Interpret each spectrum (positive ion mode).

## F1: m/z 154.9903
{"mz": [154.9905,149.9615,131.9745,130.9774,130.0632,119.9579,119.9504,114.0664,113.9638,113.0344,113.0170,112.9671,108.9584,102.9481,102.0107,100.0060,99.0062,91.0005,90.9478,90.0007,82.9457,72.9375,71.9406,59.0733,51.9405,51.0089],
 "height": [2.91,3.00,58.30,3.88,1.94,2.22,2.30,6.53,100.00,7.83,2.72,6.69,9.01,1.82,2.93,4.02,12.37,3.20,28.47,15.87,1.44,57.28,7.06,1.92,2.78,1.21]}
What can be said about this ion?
Reads as inorganic or metal-containing ion. Estimated probability 0.80. It comes off at 451 s.

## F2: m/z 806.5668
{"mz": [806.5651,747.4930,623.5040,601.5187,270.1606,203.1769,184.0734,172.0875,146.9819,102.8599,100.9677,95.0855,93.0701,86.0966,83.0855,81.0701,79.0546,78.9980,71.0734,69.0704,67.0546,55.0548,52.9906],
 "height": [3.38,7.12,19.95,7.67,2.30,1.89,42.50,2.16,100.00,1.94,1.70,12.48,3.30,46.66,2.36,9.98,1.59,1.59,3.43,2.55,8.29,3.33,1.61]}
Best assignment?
Peaks explained: 747.4930 C41H73NaO8P+, 146.9819 C2H5NaO4P+, 95.0855 C7H11+, 86.0966 C5H12N+, 81.0701 C6H9+, 67.0546 C5H7+. C44H82NNaO8P+; most likely C44H82NO8P as [M+Na]+. No structure assigned. Class: Glycerophospholipids. Estimated probability 0.81. It comes off at 451 s.

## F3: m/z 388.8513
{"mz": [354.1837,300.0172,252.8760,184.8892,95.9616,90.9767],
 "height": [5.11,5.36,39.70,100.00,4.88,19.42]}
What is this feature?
Reads as inorganic or metal-containing ion. Estimated probability 0.80. It comes off at 451 s.

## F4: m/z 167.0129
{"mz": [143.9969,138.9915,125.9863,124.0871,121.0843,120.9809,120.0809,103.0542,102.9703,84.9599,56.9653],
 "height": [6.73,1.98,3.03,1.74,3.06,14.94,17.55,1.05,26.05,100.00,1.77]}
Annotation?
Probably not a sample metabolite as such: calcium adduct ion, CaC5H7N2O2+. Estimated probability 0.86. It comes off at 452 s.

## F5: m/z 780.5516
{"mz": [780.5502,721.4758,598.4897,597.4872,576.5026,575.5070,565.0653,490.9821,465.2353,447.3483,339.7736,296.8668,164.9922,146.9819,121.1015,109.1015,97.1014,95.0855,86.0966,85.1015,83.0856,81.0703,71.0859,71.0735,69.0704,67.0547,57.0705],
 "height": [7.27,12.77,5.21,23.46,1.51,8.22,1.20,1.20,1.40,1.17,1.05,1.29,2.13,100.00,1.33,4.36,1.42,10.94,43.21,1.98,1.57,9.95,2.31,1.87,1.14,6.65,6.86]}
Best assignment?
Peaks explained: 721.4758 C39H71NaO8P+, 146.9819 C2H5NaO4P+, 86.0966 C5H12N+. C42H80NNaO8P+; most likely C42H80NO8P as [M+Na]+. No structure assigned. Estimated probability 0.88. It comes off at 453 s.

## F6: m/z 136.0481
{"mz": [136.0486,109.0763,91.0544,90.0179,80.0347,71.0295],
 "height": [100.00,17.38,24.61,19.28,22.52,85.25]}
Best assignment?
Tentative composition C4H7N3NaO+. This ion alone may not settle the call. It comes off at 454 s.

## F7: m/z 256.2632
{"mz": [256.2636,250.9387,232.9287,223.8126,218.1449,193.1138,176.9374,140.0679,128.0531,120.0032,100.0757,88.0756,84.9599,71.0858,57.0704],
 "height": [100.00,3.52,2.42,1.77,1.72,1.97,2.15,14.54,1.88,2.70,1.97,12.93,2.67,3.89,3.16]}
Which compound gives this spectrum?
Peaks explained: 88.0756 C4H10NO+, 71.0858 C5H11+, 57.0704 C4H9+. C16H34NO+; most likely C16H33NO as [M+H]+. No structure assigned. It comes off at 456 s.

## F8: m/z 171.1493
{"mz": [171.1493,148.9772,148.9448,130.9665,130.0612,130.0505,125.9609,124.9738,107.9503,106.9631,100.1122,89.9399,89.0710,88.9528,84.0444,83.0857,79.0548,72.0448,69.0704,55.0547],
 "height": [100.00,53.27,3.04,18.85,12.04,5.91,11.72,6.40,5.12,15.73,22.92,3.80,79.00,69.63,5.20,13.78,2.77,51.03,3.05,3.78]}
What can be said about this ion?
C9H19N2O+; most likely C9H18N2O as [M+H]+. No structure assigned. It comes off at 458 s.
